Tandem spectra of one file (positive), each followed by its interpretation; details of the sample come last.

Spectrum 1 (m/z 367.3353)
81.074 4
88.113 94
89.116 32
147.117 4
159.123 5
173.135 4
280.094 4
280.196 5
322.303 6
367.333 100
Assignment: By mass alone: 159.123 C6H15N4O+, 88.113 C5H14N+. RT 3.7 min.

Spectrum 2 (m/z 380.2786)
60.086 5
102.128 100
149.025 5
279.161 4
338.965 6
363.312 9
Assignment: Tentative formulas, best first: C22H38NO4+ (score 0.28, explains 40%). By mass alone: 102.128 C6H16N+. RT 3.5 min.

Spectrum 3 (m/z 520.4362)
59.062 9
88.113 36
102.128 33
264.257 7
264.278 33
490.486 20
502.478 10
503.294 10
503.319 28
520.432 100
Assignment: By mass alone: 102.128 C6H16N+, 88.113 C5H14N+. RT 4.9 min.

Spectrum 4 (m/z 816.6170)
184.072 72 C5H15NO4P+
339.290 100 C21H39O3+
340.293 45
341.296 25
361.277 21
362.275 24
363.288 84 C23H39O3+
729.531 26 C40H76NO8P+•
798.574 28 C45H83O9P+•
799.541 83
Assignment: Tentative composition C45H87NO9P+. A better scan would help confirm this. Confidence 0.72. RT 5.3 min.

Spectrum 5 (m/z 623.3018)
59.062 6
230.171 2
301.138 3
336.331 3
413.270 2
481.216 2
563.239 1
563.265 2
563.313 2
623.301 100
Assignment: Tentative composition C30H48NaO12+. A better scan would help confirm this. RT 3.5 min.

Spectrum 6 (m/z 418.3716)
365.319 6 C27H41+ (2 H2O + NH3 lost)
377.127 5
383.329 27 C27H43O+ (H2O + NH3 lost)
401.341 100 C27H45O2+ (NH3 lost)
Assignment: [M+NH4]+ of C27H44O2; best candidate, uncertain: 7-Oxocholesterol, CC(C)CCCC(C)C1CCC2C3C(=O)C=C4CC(O)CCC4(C)C3CCC12C. Confidence 0.52. RT 4.2 min.
Candidates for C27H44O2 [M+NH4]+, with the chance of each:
- 7-Oxocholesterol, CC(C)CCCC(C)C1CCC2C3C(=O)C=C4CC(O)CCC4(C)C3CCC12C (0.52)
- CC(C)CCCC(C)C1CCC2C3CC(O)C4=CC(=O)CCC4(C)C3CCC12C (0.11)
- CC(C)CCCC(C)C1CCC2C3CCC45OC4C(=O)CCC5(C)C3CCC12C (0.06)
- CC(C)CCCC(C)C1CCC2C3CC(O)=C4CC5OC5CC4(C)C3CCC12C (0.03)
- none of these (0.28)

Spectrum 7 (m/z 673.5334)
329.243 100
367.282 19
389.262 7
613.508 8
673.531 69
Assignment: Tentative formulas, best first: C37H73N2O8+ (score 0.09, explains 100%). RT 3.2 min.

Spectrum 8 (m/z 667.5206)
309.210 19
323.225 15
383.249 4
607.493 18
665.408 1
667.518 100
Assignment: Tentative formulas, best first: C36H77O6P2+ (score 0.09, explains 85%). RT 3.2 min.

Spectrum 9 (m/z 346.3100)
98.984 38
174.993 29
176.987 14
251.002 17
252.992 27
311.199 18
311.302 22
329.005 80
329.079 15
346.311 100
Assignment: Not annotated. RT 4.0 min.

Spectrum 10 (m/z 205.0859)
121.030 12
149.022 100 C8H5O3+ (C4H8 lost)
163.970 6
Assignment: Likely Monobutyl phthalate, CCCCOC(=O)c1ccccc1C(=O)O or a close isomer (C12H14O4, [M+H-H2O]+). Likely class: Benzene and substituted derivatives. Confidence 0.82. RT 3.5 min.
Candidates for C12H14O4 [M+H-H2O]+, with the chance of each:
- Monobutyl phthalate, CCCCOC(=O)c1ccccc1C(=O)O (0.39)
- none of these (0.61)

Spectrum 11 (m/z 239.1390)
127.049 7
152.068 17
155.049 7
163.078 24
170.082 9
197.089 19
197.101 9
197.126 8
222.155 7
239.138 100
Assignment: Tentative composition C12H19N2O3+. This ion alone may not settle the call. RT 3.4 min.

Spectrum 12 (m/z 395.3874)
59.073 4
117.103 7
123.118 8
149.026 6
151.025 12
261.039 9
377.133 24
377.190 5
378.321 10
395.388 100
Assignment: By mass alone: 123.118 C9H15+, 117.103 C5H13N2O+. RT 3.7 min.

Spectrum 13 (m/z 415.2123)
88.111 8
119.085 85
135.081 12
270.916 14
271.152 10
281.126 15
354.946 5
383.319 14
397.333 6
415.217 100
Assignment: By mass alone: 135.081 C9H11O+, 119.085 C9H11+, 88.111 C5H14N+. RT 3.1 min.

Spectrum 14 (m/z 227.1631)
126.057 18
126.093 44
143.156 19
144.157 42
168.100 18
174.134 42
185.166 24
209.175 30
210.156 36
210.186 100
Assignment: Tentative composition C13H23O3+. A better scan would help confirm this. Some main peaks are unassigned, so the spectrum may be mixed. RT 3.3 min.

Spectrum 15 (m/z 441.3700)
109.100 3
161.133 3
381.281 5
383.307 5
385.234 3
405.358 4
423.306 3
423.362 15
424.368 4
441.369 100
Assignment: Tentative composition C30H49O2+. RT 3.7 min.

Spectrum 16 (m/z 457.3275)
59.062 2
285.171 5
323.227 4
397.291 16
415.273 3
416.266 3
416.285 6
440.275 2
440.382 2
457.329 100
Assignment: Tentative composition C27H46NaO4+. This ion alone may not settle the call. RT 3.9 min.

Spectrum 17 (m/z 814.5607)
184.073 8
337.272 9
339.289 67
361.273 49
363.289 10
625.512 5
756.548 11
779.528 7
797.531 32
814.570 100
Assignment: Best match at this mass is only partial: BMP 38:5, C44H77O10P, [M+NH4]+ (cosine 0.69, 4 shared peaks). Precursor loses NH3 to 797.531, H2O + NH3 to 779.528. RT 5.3 min.

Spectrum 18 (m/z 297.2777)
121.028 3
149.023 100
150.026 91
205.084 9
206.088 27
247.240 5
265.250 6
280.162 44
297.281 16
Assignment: Tentative composition C19H37O2+. The call may need more than this one scan. Some main peaks are unassigned, so the spectrum may be mixed. RT 4.9 min.

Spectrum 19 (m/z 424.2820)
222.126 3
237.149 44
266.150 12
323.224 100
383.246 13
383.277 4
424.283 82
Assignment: Tentative formulas, best first: C20H43NO6P+ (score 0.40, explains 71%). RT 3.3 min.

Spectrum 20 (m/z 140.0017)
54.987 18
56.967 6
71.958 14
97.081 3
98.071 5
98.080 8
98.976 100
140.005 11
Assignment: Likely inorganic or metal-containing ion. Confidence 0.80. RT 3.0 min.

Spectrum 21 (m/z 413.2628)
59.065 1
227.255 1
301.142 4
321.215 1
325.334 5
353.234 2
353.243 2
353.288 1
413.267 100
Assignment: The ion is C24H38NaO4+. A better scan would help confirm this. RT 2.9 min.

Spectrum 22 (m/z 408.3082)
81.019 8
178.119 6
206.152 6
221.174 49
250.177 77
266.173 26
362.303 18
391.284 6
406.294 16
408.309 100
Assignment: Tentative composition C24H42NO4+. A better scan would help confirm this. RT 2.9 min.

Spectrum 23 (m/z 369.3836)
147.117 2 C11H15+
194.166 2
229.203 2
266.976 3
324.327 49 C21H42NO+ (C2H7N lost)
351.298 2
369.383 100 C23H49N2O+ precursor
Assignment: The ion is C23H49N2O+. A better scan would help confirm this. Confidence 0.92. RT 3.0 min.
Candidates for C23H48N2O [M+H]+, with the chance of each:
- Stearamidopropyl dimethylamine, CCCCCCCCCCCCCCCCCC(=O)NCCCN(C)C (0.30)
- N-[3-(dimethylamino)propyl]-16-methylheptadecanamide, CC(C)CCCCCCCCCCCCCCC(=O)NCCCN(C)C (0.23)
- N-[1-(dimethylamino)propan-2-yl]octadecanamide, CCCCCCCCCCCCCCCCCC(=O)NC(C)CN(C)C (0.07)
- none of these (0.40)

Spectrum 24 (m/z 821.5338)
339.289 100 C21H39O3+
385.273 59
649.515 4
723.534 4
803.521 8 C46H76O9P+ (H2O lost)
821.533 89 C46H78O10P+ precursor
Assignment: Tentative composition C46H78O10P+. RT 5.2 min.

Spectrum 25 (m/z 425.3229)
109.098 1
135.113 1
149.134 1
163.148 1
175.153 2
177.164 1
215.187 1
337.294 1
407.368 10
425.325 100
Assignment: The ion is C23H46NaO5+. This ion alone may not settle the call. RT 3.5 min.

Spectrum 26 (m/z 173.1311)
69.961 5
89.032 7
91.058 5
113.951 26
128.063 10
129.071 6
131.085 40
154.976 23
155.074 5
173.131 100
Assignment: Precursor loses C3H6 to 131.085. RT 3.1 min.

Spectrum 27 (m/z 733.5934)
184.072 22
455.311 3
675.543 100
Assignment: Tentative formulas, best first: C40H81N2O9+ (score 0.16, explains 100%). RT 5.1 min.

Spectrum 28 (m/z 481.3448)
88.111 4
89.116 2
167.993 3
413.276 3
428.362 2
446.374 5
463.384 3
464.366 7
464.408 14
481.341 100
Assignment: Tentative composition C30H50KO2+. This ion alone may not settle the call. RT 3.6 min.

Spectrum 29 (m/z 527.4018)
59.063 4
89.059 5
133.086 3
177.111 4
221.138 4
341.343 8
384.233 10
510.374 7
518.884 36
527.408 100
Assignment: Precursor loses NH3 to 510.374. By mass alone: 89.059 C4H9O2+. RT 3.7 min.

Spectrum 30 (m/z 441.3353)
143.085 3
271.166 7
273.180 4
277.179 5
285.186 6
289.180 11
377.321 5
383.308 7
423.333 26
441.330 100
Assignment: Precursor loses CH2O2 + H2O to 377.321. RT 3.0 min.

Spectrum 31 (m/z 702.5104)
184.072 23 C5H15NO4P+
341.014 1
355.070 2
371.102 2
429.084 1
445.119 1
643.292 8
644.297 11
700.267 1
702.505 100 C38H73NO8P+ precursor
Assignment: C38H73NO8P+; most likely C38H72NO8P as [M+H]+. No structure assigned. A better scan would help confirm this. Confidence 0.70. RT 4.7 min.

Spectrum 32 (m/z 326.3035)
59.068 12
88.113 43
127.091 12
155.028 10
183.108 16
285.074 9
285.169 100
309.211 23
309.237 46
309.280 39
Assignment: By mass alone: 88.113 C5H14N+. RT 2.8 min.

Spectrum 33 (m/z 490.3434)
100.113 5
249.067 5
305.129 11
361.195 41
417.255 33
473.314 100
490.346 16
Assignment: Tentative composition C29H49NO3P+. RT 4.6 min.

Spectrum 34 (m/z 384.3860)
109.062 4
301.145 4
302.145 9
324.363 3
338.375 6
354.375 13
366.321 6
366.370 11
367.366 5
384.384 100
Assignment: Precursor loses CH2O to 354.375. RT 5.2 min.

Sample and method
Organism: Homo sapiens
Run details: method: positive mode QTOF lipidomics; genotype: GCKR wild-type overexpression; medium: delipidated serum DMEM; material: cultured hepatoma cells; time: 24 h; strain: HuH-7 Lok; treatment: oleic acid 200 uM
Study: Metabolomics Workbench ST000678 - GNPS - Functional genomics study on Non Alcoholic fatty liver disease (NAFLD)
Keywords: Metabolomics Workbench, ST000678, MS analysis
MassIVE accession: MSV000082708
